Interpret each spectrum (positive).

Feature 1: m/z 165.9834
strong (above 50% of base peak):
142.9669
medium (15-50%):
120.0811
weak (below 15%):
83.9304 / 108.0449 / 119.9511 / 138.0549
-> Reads as chromium adduct ion (CrC4H6N2O2+). Confidence 0.56. Elutes at 0.1 min.

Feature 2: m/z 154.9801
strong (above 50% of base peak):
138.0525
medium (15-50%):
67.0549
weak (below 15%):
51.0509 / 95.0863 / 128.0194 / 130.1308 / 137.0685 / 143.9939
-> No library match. No formula scored well. Elutes at 0.8 min.

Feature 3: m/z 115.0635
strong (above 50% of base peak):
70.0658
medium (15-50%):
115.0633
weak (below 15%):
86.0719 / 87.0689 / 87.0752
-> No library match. No formula scored well. Low-mass fragments fit 70.0658 C4H8N+. Often a marker: 70.0658 (proline immonium); isomers are possible. Elutes at 0.9 min.

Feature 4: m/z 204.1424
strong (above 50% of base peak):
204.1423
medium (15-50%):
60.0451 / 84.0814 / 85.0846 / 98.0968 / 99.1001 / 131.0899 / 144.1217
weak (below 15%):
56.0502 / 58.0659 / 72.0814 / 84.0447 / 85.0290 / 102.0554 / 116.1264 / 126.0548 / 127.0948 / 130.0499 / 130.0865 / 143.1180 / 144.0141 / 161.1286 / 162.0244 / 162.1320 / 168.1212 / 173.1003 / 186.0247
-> Composition C9H19N2O3+; not identified further. The selected precursor is its M+1 isotope peak. Elutes at 1.3 min.

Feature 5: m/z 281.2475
strong (above 50% of base peak):
150.0774
medium (15-50%):
55.0551 [C4H7+] / 57.0707 [C4H9+] / 69.0706 [C5H9+] / 81.0705 [C6H9+] / 83.0862 [C6H11+] / 95.0860 [C7H11+] / 97.1016 [C7H13+] / 245.2260 / 263.1316 / 263.2366
weak (below 15%):
67.0550 [C5H7+] / 71.0861 [C5H11+] / 93.0704 [C7H9+] / 107.0859 [C8H11+] / 109.1015 [C8H13+] / 111.1173 [C8H15+] / 119.0855 [C9H11+] / 121.1014 [C9H13+] / 123.1170 [C9H15+] / 133.1011 [C10H13+] / 147.1168 [C11H15+] / 161.1322 / 162.0217 / 165.1270 / 217.1269 / 221.2257 / 281.2468 [C18H33O2+ precursor]
-> Composition C18H33O2+; not identified further. Confidence 1.00. Elutes at 1.3 min.

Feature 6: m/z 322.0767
strong (above 50% of base peak):
84.0450 [C4H6NO+] / 86.0970 [C5H12N+] / 132.1019 / 194.0447 [C9H8NO4+] / 212.0549
medium (15-50%):
56.0503 [C3H6N+] / 130.0497 [C5H8NO3+] / 166.0497 [C8H8NO3+] / 174.0398 [C6H8NO5+] / 176.0339 [C9H6NO3+] / 240.0499 / 258.0608 [C10H12NO7+] / 276.0710 / 286.0562 [C11H12NO8+] / 304.0664 [C11H14NO9+]
weak (below 15%):
85.0290 [C4H5O2+] / 102.0556 [C4H8NO2+] / 122.8872 / 129.0183 [C5H5O4+] / 138.0191 [C6H4NO3+] / 152.0346 [C7H6NO3+] / 156.0289 [C6H6NO4+] / 200.1765 / 222.0401 [C10H8NO5+] / 322.0774 [C11H16NO10+ precursor]
-> Ion C11H16NO10+, likely [M+H]+ of C11H15NO10; structure open. Confidence 0.98. Elutes at 1.8 min.
Candidates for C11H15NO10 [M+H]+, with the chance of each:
O=C(O)CCC(NC(=O)CC(O)(CC(=O)O)C(=O)O)C(=O)O, p=41%
O=C(O)CCC(NC(=O)C(O)(CC(=O)O)CC(=O)O)C(=O)O, p=8%
none of these, p=51%

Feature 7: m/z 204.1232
strong (above 50% of base peak):
85.0290 [C4H5O2+]
medium (15-50%):
60.0452 [C2H6NO+] / 60.0816 [C3H10N+] / 152.0705 [C8H10NO2+] / 204.1228 [C9H18NO4+ precursor]
weak (below 15%):
56.9656 / 69.0342 [C4H5O+] / 73.0291 [C3H5O2+] / 97.0288 [C5H5O2+] / 98.0604 [C5H8NO+] / 98.9757 / 110.0603 [C6H8NO+] / 116.9861 / 128.9860 / 134.9962 / 144.0654 [C6H10NO3+] / 145.0495 [C6H9O4+] / 146.9963 / 189.0069
-> [M]+ of C9H18NO4; best candidate, uncertain: Acetylcarnitine, CC(=O)OC(CC(=O)O)C[N+](C)(C)C. Confidence 0.58. Elutes at 4.7 min.
Candidates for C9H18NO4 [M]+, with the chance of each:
Acetylcarnitine, CC(=O)OC(CC(=O)O)C[N+](C)(C)C, p=58%
none of these, p=42%

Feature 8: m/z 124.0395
strong (above 50% of base peak):
96.0449 [C5H6NO+] / 124.0394 [C6H6NO2+ precursor]
medium (15-50%):
111.0209 / 112.0396
weak (below 15%):
68.0500 [C4H6N+]
-> Ion C6H6NO2+, likely [M+H]+ of C6H5NO2; structure open. Confidence 0.76. Elutes at 4.8 min.
Candidates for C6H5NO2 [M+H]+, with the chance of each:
5-hydroxypyridine-2-carbaldehyde, O=Cc1ccc(O)cn1, p=12%
none of these, p=88%

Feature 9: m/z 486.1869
strong (above 50% of base peak):
186.0912 [C12H12NO+] / 310.1546 / 486.1866 [C24H28N3O8+ precursor]
medium (15-50%):
200.1068 [C13H14NO+]
weak (below 15%):
228.1016 / 362.1229
-> Composition C24H28N3O8+; not identified further. Confidence 0.91. Elutes at 5.0 min.

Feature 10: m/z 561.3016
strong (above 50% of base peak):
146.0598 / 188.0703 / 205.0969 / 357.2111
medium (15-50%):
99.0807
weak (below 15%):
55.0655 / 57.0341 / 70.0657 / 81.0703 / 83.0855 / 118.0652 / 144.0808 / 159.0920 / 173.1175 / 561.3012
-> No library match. No formula scored well. Low-mass fragments fit 173.1175 C9H17O3+, 159.0920 C10H11N2+, 144.0808 C10H10N+, 118.0652 C8H8N+, 99.0807 C6H11O+, 81.0703 C6H9+, 70.0657 C4H8N+, 57.0341 C3H5O+. Elutes at 5.0 min.

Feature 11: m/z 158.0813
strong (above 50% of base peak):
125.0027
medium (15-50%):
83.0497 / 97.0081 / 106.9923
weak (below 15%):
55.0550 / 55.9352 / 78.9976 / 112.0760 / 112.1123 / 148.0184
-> Composition C7H12NO3+; not identified further. Much of the strong signal is not assigned to this ion. Elutes at 5.1 min.

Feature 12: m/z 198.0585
strong (above 50% of base peak):
108.0447 [C6H6NO+] / 156.0476 [C7H10NOS+]
medium (15-50%):
109.0525 [C6H7NO+•] / 174.9859 / 198.0582 [C9H12NO2S+ precursor]
weak (below 15%):
53.9399 / 106.9924 / 115.9642 / 125.0026 / 126.9556 / 144.9658 / 150.0546 [C8H8NO2+] / 151.0629 / 151.9603 / 156.9651 / 158.0028
-> Composition C9H12NO2S+; not identified further. This scan alone may not settle the call. Confidence 0.96. Elutes at 5.2 min.

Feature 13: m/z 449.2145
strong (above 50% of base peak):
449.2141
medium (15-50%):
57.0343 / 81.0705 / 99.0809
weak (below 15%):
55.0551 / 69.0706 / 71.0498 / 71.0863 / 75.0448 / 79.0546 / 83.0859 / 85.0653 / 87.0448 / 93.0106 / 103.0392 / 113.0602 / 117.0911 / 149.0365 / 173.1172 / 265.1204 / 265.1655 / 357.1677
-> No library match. No formula scored well. Low-mass fragments fit 113.0602 C6H9O2+, 103.0392 C4H7O3+, 99.0809 C6H11O+, 87.0448 C4H7O2+, 85.0653 C5H9O+, 83.0859 C6H11+, 81.0705 C6H9+, 79.0546 C6H7+, 75.0448 C3H7O2+, 71.0498 C4H7O+, 69.0706 C5H9+. Elutes at 5.3 min.

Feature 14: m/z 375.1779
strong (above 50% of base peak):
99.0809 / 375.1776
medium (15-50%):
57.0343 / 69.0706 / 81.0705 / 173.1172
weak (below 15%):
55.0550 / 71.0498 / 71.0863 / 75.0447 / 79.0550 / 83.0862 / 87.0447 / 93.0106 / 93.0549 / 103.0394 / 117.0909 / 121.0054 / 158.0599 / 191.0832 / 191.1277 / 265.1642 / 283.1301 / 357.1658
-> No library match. No formula scored well. Low-mass fragments fit 103.0394 C4H7O3+, 99.0809 C6H11O+, 93.0549 C3H9O3+, 87.0447 C4H7O2+, 83.0862 C6H11+, 81.0705 C6H9+, 79.0550 C6H7+, 75.0447 C3H7O2+, 71.0863 C5H11+, 71.0498 C4H7O+, 69.0706 C5H9+. Elutes at 5.3 min.

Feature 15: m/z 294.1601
strong (above 50% of base peak):
170.0963 [C12H12N+] / 294.1598 [C18H20N3O+ precursor]
medium (15-50%):
184.1120 [C13H14N+] / 212.1068 [C14H14NO+ (*CC1CCc2c(c3ccccc3n2C)C1=O)]
weak (below 15%):
182.0966 [C13H12N+]
-> [M+H]+ of C18H19N3O, probably ondansetron, Cc1nccn1CC1CCc2c(c3ccccc3n2C)C1=O. Confidence 0.82. Elutes at 5.4 min.
Candidates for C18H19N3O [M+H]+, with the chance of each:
ondansetron, Cc1nccn1CC1CCc2c(c3ccccc3n2C)C1=O, p=82%
none of these, p=18%

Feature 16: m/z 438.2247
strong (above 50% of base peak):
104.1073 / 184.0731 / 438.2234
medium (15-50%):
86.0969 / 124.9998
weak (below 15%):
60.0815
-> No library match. Tentative formulas, best first: C19H37NO8P+, score 0.81; C24H33NNaO5+, score 0.19. The first would be C19H36NO8P as [M+H]+. Under C19H37NO8P+: fragment formulas: 184.0731 C5H15NO4P+, 124.9998 C2H6O4P+, 104.1073 C5H14NO+, 86.0969 C5H12N+, 60.0815 C3H10N+. Elutes at 5.5 min.

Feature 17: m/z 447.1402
strong (above 50% of base peak):
142.0861 [C7H12NO2+ (*CN1CCC(C(=O)O)CC1)] / 170.1174 [C9H16NO2+ (*CCCN1CCC(C(=O)O)CC1)] / 447.1400 [C22H27N2O4S2+ precursor]
weak (below 15%):
76.9156 / 86.0970 [C5H12N+] / 99.0442 [C5H7O2+] / 149.0230 [C8H5O3+] / 153.1279 [C10H17O+] / 290.0309 [C14H12NO2S2+ (*CN1c2ccccc2Sc2ccc(S(C)(=O)=O)cc21)] / 395.8002 / 399.2193 / 405.4967 / 426.3163
-> [M+H]+ of C22H26N2O4S2, probably CS(=O)(=O)c1ccc2c(c1)N(CCCN1CCC(C(=O)O)CC1)c1ccccc1S2. Likely class: Benzothiazines. Confidence 0.71. Elutes at 5.7 min.
Candidates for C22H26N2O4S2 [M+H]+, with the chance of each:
CS(=O)(=O)c1ccc2c(c1)N(CCCN1CCC(C(=O)O)CC1)c1ccccc1S2, p=71%
none of these, p=29%

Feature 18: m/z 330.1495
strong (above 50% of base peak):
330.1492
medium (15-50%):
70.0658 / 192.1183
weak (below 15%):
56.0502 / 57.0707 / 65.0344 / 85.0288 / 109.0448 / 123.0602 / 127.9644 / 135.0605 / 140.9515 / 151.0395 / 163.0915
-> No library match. No formula scored well. Low-mass fragments fit 70.0658 C4H8N+, 56.0502 C3H6N+. Often a marker: 70.0658 (proline immonium); isomers are possible. Elutes at 5.9 min.

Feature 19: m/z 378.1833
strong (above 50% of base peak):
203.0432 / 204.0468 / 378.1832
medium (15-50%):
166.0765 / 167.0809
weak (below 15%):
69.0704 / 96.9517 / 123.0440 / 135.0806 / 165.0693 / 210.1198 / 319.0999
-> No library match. No formula scored well. Low-mass fragments fit 135.0806 C9H11O+, 123.0440 C7H7O2+, 69.0704 C5H9+. Elutes at 6.0 min.

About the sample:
Organism or sample type: Homo sapiens
Study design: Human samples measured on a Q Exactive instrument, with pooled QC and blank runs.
Method: Q Exactive
Data set: data grenoble-08-06-2020-blabla
Accession: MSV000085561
